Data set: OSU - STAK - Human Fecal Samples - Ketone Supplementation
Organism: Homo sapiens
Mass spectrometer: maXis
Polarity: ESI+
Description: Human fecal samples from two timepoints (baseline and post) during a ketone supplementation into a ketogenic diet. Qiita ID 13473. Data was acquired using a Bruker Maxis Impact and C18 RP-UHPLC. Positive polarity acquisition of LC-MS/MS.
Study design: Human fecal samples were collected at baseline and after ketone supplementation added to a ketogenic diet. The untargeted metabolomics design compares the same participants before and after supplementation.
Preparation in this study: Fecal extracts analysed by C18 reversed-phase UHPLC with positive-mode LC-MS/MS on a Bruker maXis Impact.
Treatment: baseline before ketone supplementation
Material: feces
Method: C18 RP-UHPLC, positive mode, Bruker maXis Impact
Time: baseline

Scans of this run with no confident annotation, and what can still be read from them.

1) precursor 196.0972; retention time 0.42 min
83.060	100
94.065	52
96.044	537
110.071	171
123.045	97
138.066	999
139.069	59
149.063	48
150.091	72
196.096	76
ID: Likely formula C10H13NO3 ([M+H]+, ion C10H14NO3+). This scan alone may not settle the call.
Annotated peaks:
94.065 C6H8N+
96.044 C5H6NO+
138.066 C8H10O2+•
150.091 C9H12NO+ (loss of CH2O2)
196.096 precursor

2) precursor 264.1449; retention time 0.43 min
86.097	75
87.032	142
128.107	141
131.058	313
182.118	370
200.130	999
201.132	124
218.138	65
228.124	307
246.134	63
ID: Likely formula C11H21NO6 ([M+H]+, ion C11H22NO6+).
Annotated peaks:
86.097 C5H12N+
128.107 C7H14NO+
182.118 C10H16NO2+ (loss of CH6O4)
218.138 C10H20NO4+ (loss of CH2O2)
228.124 C11H18NO4+ (loss of 2 H2O)
246.134 C11H20NO5+ (loss of H2O)
Candidates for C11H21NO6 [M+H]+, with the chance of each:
CC(C)CC(NCC(=O)C(O)C(O)CO)C(=O)O: 0.19
CC(C)CC(NCC1(O)OCC(O)C1O)C(=O)O (in silico): 0.16
other: 0.65

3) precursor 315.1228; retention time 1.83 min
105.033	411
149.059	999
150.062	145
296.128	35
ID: Likely Diethylene glycol dibenzoate, O=C(OCCOCCOC(=O)c1ccccc1)c1ccccc1 (C18H18O5, [M+H]+).
Annotated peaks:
105.033 C7H5O+ benzoyl
149.059 C9H9O2+ (*CCOC(=O)c1ccccc1)
Candidates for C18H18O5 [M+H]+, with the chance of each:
Diethylene glycol dibenzoate, O=C(OCCOCCOC(=O)c1ccccc1)c1ccccc1: 0.84
other: 0.16

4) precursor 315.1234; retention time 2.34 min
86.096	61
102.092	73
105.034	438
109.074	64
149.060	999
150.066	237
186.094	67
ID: Likely Diethylene glycol dibenzoate, O=C(OCCOCCOC(=O)c1ccccc1)c1ccccc1 (C18H18O5, [M+H]+).
Annotated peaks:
105.034 C7H5O+ benzoyl
149.060 C9H9O2+ (*CCOC(=O)c1ccccc1)
Candidates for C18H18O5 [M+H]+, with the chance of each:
Diethylene glycol dibenzoate, O=C(OCCOCCOC(=O)c1ccccc1)c1ccccc1: 0.83
other: 0.17

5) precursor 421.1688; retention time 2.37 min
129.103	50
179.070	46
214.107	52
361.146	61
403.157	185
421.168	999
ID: Tentative composition C20H23F2N4O4+.
Annotated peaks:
129.103 C6H13N2O+
179.070 C10H11O3+
214.107 C10H16NO4+
361.146 C18H19F2N4O2+ (loss of C2H4O2)
403.157 C20H21F2N4O3+ (loss of H2O)
421.168 precursor
Candidates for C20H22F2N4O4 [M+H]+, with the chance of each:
CC(N)C(=O)NC1CCN(c2c(F)cc3c(=O)c(C(=O)O)cn(C4CC4)c3c2F)C1: 0.40
other: 0.60

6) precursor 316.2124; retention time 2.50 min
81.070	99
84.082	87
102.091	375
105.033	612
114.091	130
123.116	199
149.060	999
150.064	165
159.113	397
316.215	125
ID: By mass alone: 123.116 C9H15+, 81.070 C6H9+.

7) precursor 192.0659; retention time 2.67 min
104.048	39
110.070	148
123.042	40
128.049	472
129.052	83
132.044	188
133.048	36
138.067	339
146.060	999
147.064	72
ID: Likely (2-oxo-2,3-dihydro-1H-indol-3-yl)acetic acid, O=C(O)CC1C(O)=Nc2ccccc21 (C10H9NO3, [M+H]+).
Annotated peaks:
128.049 C9H6N+ (loss of CH2O2 + H2O)
132.044 C8H6NO+ (*C1C(O)=Nc2ccccc21)
138.067 C8H10O2+•
146.060 C9H8NO+ (loss of CH2O2)
Candidates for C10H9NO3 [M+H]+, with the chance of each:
(2-oxo-2,3-dihydro-1H-indol-3-yl)acetic acid, O=C(O)CC1C(O)=Nc2ccccc21: 0.74
3-hydroxy-3,4-dihydro-1H-1-benzazepine-2,5-dione, O=C1CC(O)C(=O)Nc2ccccc21: 0.05
other: 0.21

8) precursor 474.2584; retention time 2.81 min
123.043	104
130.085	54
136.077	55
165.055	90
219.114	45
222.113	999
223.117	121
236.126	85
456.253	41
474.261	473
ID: Likely Di-dihydrocaffeoyl spermidine, O=C(CCc1ccc(O)c(O)c1)NCCCCNCCCNC(=O)CCc1ccc(O)c(O)c1 (C25H35N3O6, [M+H]+).
Annotated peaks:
123.043 C7H7O2+ (*Cc1ccc(O)c(O)c1)
130.085 C6H12NO2+
165.055 C9H9O3+ (*C(=O)CCc1ccc(O)c(O)c1)
222.113 C12H16NO3+ (*CCCNC(=O)CCc1ccc(O)c(O)c1)
474.261 precursor
Candidates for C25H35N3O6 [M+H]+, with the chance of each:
Di-dihydrocaffeoyl spermidine, O=C(CCc1ccc(O)c(O)c1)NCCCCNCCCNC(=O)CCc1ccc(O)c(O)c1: 0.75
NCCCCN(CCCNC(=O)CCc1ccc(O)c(O)c1)C(=O)CCc1ccc(O)c(O)c1: 0.06
NCCCNCCCCN(C(=O)CCc1ccc(O)c(O)c1)C(=O)CCc1ccc(O)c(O)c1: 0.03
NCCCN(CCCCNC(=O)CCc1ccc(O)c(O)c1)C(=O)CCc1ccc(O)c(O)c1: 0.03
other: 0.13

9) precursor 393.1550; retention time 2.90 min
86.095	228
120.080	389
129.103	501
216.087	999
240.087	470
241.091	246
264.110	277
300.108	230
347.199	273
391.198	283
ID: [M+H]+ of C16H20N6O6; best candidate, uncertain: COC(=O)NC(C(=O)OC)C(O)Cc1c(C)nc2n(C)c3nc[nH]c3c(=O)n12. This scan alone may not settle the call.
Annotated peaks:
120.080 C8H10N+
129.103 C6H13N2O+
264.110 C11H14N5O3+
300.108 C14H14N5O3+ (loss of C2H7NO3)
Candidates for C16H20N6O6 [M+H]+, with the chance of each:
COC(=O)NC(C(=O)OC)C(O)Cc1c(C)nc2n(C)c3nc[nH]c3c(=O)n12: 0.58
other: 0.42

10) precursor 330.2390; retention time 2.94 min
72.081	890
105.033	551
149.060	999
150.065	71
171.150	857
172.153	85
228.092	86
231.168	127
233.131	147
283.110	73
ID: Likely formula C16H31N3O4 ([M+H]+, ion C16H32N3O4+).
Annotated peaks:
72.081 C4H10N+
105.033 C7H5O+
149.060 C9H9O2+
171.150 C9H19N2O+
Candidates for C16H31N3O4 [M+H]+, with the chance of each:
Val-Val-Ile, CCC(C)C(NC(=O)C(NC(=O)C(N)C(C)C)C(C)C)C(=O)O: 0.07
Val-Val-Leu, CC(C)CC(NC(=O)C(NC(=O)C(N)C(C)C)C(C)C)C(=O)O: 0.05
other: 0.88

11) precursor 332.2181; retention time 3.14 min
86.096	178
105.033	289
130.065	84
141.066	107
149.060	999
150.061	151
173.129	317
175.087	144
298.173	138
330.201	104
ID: Likely formula C15H29N3O5 ([M+H]+, ion C15H30N3O5+). This scan alone may not settle the call.
Annotated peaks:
86.096 C5H12N+
105.033 C7H5O+
130.065 C9H8N+
141.066 C6H9N2O2+
149.060 C9H9O2+
173.129 C8H17N2O2+
175.087 C10H11N2O+
Candidates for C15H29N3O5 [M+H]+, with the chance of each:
Ser-Leu-Leu, CC(C)CC(NC(=O)C(CC(C)C)NC(=O)C(N)CO)C(=O)O: 0.14
Ser-Ile-Leu, CCC(C)C(NC(=O)C(N)CO)C(=O)NC(CC(C)C)C(=O)O: 0.04
Ser-Leu-Ile, CCC(C)C(NC(=O)C(CC(C)C)NC(=O)C(N)CO)C(=O)O: 0.04
Ser-Ile-Ile, CCC(C)C(NC(=O)C(NC(=O)C(N)CO)C(C)CC)C(=O)O: 0.03
other: 0.75

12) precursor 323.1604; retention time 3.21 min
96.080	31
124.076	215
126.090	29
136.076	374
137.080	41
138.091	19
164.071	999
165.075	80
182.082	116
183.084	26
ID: Tentative composition C16H23N2O5+.
Annotated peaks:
124.076 C7H10NO+
136.076 C8H10NO+
164.071 C9H10NO2+
182.082 C9H12NO3+

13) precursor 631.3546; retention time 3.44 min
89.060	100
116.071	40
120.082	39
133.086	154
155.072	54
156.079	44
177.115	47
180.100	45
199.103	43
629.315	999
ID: Tentative composition C28H55O15+. This scan alone may not settle the call. Some main peaks are unassigned, so the spectrum may be mixed.

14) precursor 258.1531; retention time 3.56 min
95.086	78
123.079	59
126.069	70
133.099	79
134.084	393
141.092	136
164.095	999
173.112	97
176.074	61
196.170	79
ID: By mass alone: 95.086 C7H11+.

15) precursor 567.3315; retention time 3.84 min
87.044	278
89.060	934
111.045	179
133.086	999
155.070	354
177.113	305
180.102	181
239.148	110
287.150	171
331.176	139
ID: Ranked ion formulas (unconfirmed): C34H47O7+ (score 0.45, explains 88%). By mass alone: 111.045 C6H7O2+, 89.060 C4H9O2+, 87.044 C4H7O2+. Possible markers: 89.060 (polyethylene glycol unit).

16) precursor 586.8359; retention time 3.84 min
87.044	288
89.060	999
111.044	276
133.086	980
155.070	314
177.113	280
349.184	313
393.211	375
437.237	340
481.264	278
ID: By mass alone: 155.070 C8H11O3+, 133.086 C6H13O3+, 111.044 C6H7O2+, 89.060 C4H9O2+, 87.044 C4H7O2+. Possible markers: 133.086 (polyethylene glycol unit), 89.060 (polyethylene glycol unit).

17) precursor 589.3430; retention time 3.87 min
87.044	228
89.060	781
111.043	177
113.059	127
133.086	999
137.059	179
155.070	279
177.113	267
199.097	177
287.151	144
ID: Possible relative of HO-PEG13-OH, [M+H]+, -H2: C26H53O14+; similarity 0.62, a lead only. By mass alone: 155.070 C8H11O3+, 89.060 C4H9O2+, 87.044 C4H7O2+. Possible markers: 89.060 (polyethylene glycol unit).

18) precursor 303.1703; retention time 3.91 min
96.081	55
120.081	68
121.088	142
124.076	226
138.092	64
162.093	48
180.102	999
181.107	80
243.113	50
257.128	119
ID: Tentative composition C17H23N2O3+.
Annotated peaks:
96.081 C6H10N+
120.081 C8H10N+
121.088 C8H11N+•
124.076 C7H10NO+
180.102 C10H14NO2+
243.113 C14H15N2O2+ (loss of C3H8O)
257.128 C15H17N2O2+ (loss of C2H6O)

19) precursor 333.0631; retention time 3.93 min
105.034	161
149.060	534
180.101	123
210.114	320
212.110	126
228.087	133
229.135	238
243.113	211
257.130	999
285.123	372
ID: Composition C12H14N4NaO4S+; not identified further. Another ion of the same compound would help confirm this. Some main peaks are unassigned, so the spectrum may be mixed.

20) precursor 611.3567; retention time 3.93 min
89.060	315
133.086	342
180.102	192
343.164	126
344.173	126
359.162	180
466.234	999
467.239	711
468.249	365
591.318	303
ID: By mass alone: 133.086 C6H13O3+, 89.060 C4H9O2+. Possible markers: 133.086 (polyethylene glycol unit), 89.060 (polyethylene glycol unit).

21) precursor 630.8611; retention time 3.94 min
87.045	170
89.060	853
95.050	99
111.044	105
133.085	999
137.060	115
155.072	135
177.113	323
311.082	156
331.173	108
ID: By mass alone: 89.060 C4H9O2+, 87.045 C4H7O2+. Possible markers: 89.060 (polyethylene glycol unit).

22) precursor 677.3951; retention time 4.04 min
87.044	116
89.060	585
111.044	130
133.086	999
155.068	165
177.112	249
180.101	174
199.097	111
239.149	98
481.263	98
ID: By mass alone: 89.060 C4H9O2+, 87.044 C4H7O2+. Possible markers: 89.060 (polyethylene glycol unit).

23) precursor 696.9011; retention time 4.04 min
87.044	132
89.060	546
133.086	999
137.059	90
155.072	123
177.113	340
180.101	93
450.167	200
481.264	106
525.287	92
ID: By mass alone: 89.060 C4H9O2+, 87.044 C4H7O2+. Possible markers: 89.060 (polyethylene glycol unit).

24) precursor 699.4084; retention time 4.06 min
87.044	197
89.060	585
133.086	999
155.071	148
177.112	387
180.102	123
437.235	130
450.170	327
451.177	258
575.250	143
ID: By mass alone: 155.071 C8H11O3+, 89.060 C4H9O2+, 87.044 C4H7O2+. Possible markers: 89.060 (polyethylene glycol unit).

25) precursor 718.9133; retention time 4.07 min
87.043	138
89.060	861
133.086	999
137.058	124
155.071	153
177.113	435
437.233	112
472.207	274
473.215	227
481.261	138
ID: By mass alone: 155.071 C8H11O3+, 133.086 C6H13O3+, 89.060 C4H9O2+, 87.043 C4H7O2+. Possible markers: 133.086 (polyethylene glycol unit), 89.060 (polyethylene glycol unit).

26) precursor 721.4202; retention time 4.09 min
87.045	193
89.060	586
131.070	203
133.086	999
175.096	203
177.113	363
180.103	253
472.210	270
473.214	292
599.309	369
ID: By mass alone: 89.060 C4H9O2+, 87.045 C4H7O2+. Possible markers: 89.060 (polyethylene glycol unit).

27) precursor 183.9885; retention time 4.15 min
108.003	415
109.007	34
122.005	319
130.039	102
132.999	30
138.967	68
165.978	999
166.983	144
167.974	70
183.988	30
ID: [M+H]+ of C7H5NOS2; best candidate, uncertain: 2-hydroxysulfanyl-1,3-benzothiazole, OSc1nc2ccccc2s1.
Annotated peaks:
108.003 C6H4S+•
122.005 C6H4NS+ (loss of CH2OS)
165.978 C7H4NS2+ (loss of H2O)
183.988 precursor
Candidates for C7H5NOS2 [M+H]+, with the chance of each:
2-hydroxysulfanyl-1,3-benzothiazole, OSc1nc2ccccc2s1: 0.60
other: 0.40

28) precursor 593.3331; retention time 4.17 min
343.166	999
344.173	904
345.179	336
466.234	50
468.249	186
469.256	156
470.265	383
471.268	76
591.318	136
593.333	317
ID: Likely formula C33H44N4O6 ([M+H]+, ion C33H45N4O6+).
Annotated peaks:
343.166 C19H23N2O4+
344.173 C19H24N2O4+•
466.234 C26H32N3O5+
468.249 C26H34N3O5+
469.256 C28H37O6+
470.265 C26H36N3O5+
593.333 precursor
Candidates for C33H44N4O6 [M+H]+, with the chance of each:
CCC1=C(C)C(=O)NC1CC1=NC(=Cc2[nH]c(CC3NC(=O)C(CC)C3C)c(C)c2CCC(=O)O)C(CCC(=O)O)=C1C (in silico): 0.12
CCC=C(C)C(Cc1[nH]c(C=C2N=C(CC3NC(=O)C(C)=C3CC)C(C)=C2CCC(=O)O)c(CCC(=O)O)c1C)NC=O: 0.04
other: 0.84

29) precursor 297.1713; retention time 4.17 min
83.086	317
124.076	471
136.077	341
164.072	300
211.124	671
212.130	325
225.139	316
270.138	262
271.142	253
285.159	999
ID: By mass alone: 124.076 C7H10NO+, 83.086 C6H11+.

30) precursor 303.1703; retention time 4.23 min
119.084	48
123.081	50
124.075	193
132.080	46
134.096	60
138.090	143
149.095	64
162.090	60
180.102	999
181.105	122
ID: Tentative composition C17H23N2O3+.
Annotated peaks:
124.075 C7H10NO+
132.080 C9H10N+
134.096 C9H12N+
162.090 C10H12NO+
180.102 C10H14NO2+

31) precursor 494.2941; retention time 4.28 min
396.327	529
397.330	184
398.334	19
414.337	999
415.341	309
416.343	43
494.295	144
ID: Likely formula C27H43NO5S ([M+H]+, ion C27H44NO5S+).
Annotated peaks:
396.327 C27H42NO+ (loss of H2O4S)
414.337 C27H44NO2+ (loss of SO3)
494.295 precursor

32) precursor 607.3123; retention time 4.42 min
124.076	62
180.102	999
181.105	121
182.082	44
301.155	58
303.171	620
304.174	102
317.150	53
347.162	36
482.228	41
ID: Likely formula C33H42N4O7 ([M+H]+, ion C33H43N4O7+).
Annotated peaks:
124.076 C7H10NO+
180.102 C10H14NO2+
182.082 C9H12NO3+
301.155 C17H21N2O3+
303.171 C17H23N2O3+
317.150 C17H21N2O4+
482.228 C26H32N3O6+

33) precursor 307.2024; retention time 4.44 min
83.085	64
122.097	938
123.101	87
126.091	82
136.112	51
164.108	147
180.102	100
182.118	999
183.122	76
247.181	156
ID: Tentative composition C17H27N2O3+.
Annotated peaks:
83.085 C6H11+
122.097 C8H12N+
126.091 C7H12NO+
136.112 C9H14N+
164.108 C10H14NO+
180.102 C10H14NO2+
182.118 C10H16NO2+
247.181 C15H23N2O+ (loss of C2H4O2)

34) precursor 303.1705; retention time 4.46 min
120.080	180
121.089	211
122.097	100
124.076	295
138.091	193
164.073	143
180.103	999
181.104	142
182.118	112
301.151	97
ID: Tentative composition C17H23N2O3+. May be an in-source fragment.
Annotated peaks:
120.080 C8H10N+
121.089 C8H11N+•
122.097 C8H12N+
124.076 C7H10NO+
138.091 C8H12NO+
180.103 C10H14NO2+
182.118 C10H16NO2+
